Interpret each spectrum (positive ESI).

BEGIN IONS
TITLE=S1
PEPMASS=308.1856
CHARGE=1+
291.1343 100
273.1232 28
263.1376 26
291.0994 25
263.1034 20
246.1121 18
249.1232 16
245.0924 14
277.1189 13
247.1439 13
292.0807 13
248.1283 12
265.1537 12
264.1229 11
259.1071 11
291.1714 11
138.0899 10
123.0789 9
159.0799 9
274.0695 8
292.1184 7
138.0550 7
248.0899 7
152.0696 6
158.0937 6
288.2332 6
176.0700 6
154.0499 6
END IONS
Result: Likely metal adduct ion. Retention time: 2.5 min.

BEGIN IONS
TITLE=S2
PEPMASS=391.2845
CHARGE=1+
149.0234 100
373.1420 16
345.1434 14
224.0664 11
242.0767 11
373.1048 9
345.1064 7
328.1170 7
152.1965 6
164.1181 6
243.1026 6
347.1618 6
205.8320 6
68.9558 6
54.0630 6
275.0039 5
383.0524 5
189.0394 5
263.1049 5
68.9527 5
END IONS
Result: Tentatively Dioctyl Phthalate, CCCCCCCCOC(=O)c1ccccc1C(=O)OCCCCCCCC or a related isomer (C24H38O4, [M+H]+). Likely class: Benzene and substituted derivatives. Retention time: 2.4 min.
Peak formulas, by exact mass: 149.0234 = C8H5O3+

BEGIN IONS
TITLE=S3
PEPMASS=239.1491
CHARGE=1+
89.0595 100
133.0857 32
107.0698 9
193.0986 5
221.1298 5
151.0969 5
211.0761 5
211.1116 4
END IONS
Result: Likely pentaethylene glycol, OCCOCCOCCOCCOCCO (C10H22O6, [M+H]+). Likely class: Organooxygen compounds. Retention time: 2.6 min.
Peak formulas, by exact mass: 151.0969 = C6H15O4+ | 133.0857 = C6H13O3+ | 107.0698 = C4H11O3+ | 89.0595 = C4H9O2+
Candidates for C10H22O6 [M+H]+, with the chance of each: pentaethylene glycol, OCCOCCOCCOCCOCCO, p=0.82 | none of these, p=0.18

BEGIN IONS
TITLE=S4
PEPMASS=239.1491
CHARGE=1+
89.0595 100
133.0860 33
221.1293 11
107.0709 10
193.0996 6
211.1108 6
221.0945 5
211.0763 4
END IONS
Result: Likely pentaethylene glycol, OCCOCCOCCOCCOCCO (C10H22O6, [M+H]+). Likely class: Organooxygen compounds. Retention time: 2.4 min.
Peak formulas, by exact mass: 133.0860 = C6H13O3+ | 107.0709 = C4H11O3+ | 89.0595 = C4H9O2+
Candidates for C10H22O6 [M+H]+, with the chance of each: pentaethylene glycol, OCCOCCOCCOCCOCCO, p=0.86 | none of these, p=0.14

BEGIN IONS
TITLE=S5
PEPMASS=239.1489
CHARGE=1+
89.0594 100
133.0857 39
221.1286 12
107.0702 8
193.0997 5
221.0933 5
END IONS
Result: Likely pentaethylene glycol, OCCOCCOCCOCCOCCO (C10H22O6, [M+H]+). Likely class: Organooxygen compounds. Retention time: 2.4 min.
Peak formulas, by exact mass: 133.0857 = C6H13O3+ | 107.0702 = C4H11O3+ | 89.0594 = C4H9O2+
Candidates for C10H22O6 [M+H]+, with the chance of each: pentaethylene glycol, OCCOCCOCCOCCOCCO, p=0.81 | none of these, p=0.19

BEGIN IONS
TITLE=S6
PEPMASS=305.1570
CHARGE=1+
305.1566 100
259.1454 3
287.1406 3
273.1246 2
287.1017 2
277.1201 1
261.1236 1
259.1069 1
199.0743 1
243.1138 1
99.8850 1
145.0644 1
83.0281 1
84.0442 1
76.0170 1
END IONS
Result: Composition C12H26NaO7+; not identified further. Another ion of the same compound would help confirm this. Retention time: 2.2 min.

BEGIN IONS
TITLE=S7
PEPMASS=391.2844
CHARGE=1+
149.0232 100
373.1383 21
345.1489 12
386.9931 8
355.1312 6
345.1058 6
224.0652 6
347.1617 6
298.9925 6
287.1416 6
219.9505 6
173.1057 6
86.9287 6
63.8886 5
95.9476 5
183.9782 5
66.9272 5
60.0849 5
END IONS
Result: Ion formula probably C24H39O4+. Likely class: Benzene and substituted derivatives. Retention time: 2.2 min.
Peak formulas, by exact mass: 149.0232 = C8H5O3+

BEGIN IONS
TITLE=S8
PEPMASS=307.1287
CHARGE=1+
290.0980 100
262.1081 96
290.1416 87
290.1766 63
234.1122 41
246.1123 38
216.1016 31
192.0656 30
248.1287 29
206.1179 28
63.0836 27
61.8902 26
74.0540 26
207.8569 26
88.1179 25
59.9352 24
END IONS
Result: Composition C15H19N2O5+; not identified further. This scan alone may not settle the call. Retention time: 2.2 min.

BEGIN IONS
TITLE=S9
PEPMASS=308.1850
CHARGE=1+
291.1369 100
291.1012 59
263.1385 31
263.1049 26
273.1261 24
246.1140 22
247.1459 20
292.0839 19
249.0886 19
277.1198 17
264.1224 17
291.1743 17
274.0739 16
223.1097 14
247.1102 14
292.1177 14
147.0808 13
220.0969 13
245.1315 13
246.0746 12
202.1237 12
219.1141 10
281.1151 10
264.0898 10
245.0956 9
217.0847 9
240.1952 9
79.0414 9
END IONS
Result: Likely metal adduct ion. Retention time: 2.2 min.

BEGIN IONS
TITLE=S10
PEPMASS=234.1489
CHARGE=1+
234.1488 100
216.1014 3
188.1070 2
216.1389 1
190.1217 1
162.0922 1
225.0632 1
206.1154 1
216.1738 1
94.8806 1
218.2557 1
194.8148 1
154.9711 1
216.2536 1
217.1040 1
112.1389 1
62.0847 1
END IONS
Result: Ion formula probably C14H20NO2+. Retention time: 2.2 min.

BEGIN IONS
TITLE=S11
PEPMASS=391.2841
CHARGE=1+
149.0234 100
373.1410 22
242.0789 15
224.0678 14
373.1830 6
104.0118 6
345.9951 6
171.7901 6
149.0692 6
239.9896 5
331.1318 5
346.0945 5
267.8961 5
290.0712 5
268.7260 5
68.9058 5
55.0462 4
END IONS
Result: Tentatively Dioctyl Phthalate, CCCCCCCCOC(=O)c1ccccc1C(=O)OCCCCCCCC or a related isomer (C24H38O4, [M+H]+). Likely class: Benzene and substituted derivatives. Retention time: 2.5 min.
Peak formulas, by exact mass: 149.0234 = C8H5O3+
Candidates for C24H38O4 [M+H]+, with the chance of each: Dioctyl Phthalate, CCCCCCCCOC(=O)c1ccccc1C(=O)OCCCCCCCC, p=0.06 | Diisooctyl phthalate, CC(C)CCCCCOC(=O)c1ccccc1C(=O)OCCCCCC(C)C, p=0.05 | Di-n-2-propylpentylphthalate, CCCC(CCC)COC(=O)c1ccccc1C(=O)OCC(CCC)CCC, p=0.04 | none of these, p=0.85

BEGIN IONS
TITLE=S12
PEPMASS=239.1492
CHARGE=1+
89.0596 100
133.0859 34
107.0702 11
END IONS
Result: Likely pentaethylene glycol, OCCOCCOCCOCCOCCO (C10H22O6, [M+H]+). Likely class: Organooxygen compounds. Retention time: 2.8 min.
Peak formulas, by exact mass: 133.0859 = C6H13O3+ | 107.0702 = C4H11O3+ | 89.0596 = C4H9O2+
Candidates for C10H22O6 [M+H]+, with the chance of each: pentaethylene glycol, OCCOCCOCCOCCOCCO, p=0.90 | none of these, p=0.10

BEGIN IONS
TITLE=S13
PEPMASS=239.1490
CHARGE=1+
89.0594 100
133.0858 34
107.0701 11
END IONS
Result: Likely pentaethylene glycol, OCCOCCOCCOCCOCCO (C10H22O6, [M+H]+). Likely class: Organooxygen compounds. Retention time: 2.8 min.
Peak formulas, by exact mass: 133.0858 = C6H13O3+ | 107.0701 = C4H11O3+ | 89.0594 = C4H9O2+
Candidates for C10H22O6 [M+H]+, with the chance of each: pentaethylene glycol, OCCOCCOCCOCCOCCO, p=0.84 | none of these, p=0.16

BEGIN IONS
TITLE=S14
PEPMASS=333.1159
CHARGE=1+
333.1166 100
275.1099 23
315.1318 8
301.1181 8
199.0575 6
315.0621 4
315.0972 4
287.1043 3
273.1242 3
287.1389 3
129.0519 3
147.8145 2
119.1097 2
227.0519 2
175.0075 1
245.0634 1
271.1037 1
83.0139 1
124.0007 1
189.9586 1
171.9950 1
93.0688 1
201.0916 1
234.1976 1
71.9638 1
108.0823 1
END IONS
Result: Composition C12H22NaO9+; not identified further. This scan alone may not settle the call. Retention time: 2.7 min.

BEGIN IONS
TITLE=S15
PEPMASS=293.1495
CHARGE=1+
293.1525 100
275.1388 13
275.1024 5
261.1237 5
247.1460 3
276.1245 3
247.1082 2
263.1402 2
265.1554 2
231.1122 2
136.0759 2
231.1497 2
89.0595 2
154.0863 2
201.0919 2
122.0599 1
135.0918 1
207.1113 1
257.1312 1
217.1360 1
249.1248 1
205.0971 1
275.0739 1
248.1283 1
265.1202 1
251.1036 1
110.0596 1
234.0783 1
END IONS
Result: Losses from the precursor: H2O to 275.1388, CO to 265.1554, CH4O to 261.1237, C2H6O to 247.1082. By mass alone: 154.0863 C8H12NO2+, 136.0759 C8H10NO+, 135.0918 C8H11N2+, 122.0599 C7H8NO+, 110.0596 C6H8NO+, 89.0595 C4H9O2+. Commonly read as 136.0759 (tyrosine immonium), though other structures fit. Retention time: 2.6 min.

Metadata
Source given for the study: environmental samples
Instrument: Q Exactive
Preparation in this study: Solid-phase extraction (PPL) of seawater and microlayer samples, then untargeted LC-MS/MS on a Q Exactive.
Setting: seaspray mesocosm
Material: total organic matter
Extract: solid-phase extraction (PPL)
Project: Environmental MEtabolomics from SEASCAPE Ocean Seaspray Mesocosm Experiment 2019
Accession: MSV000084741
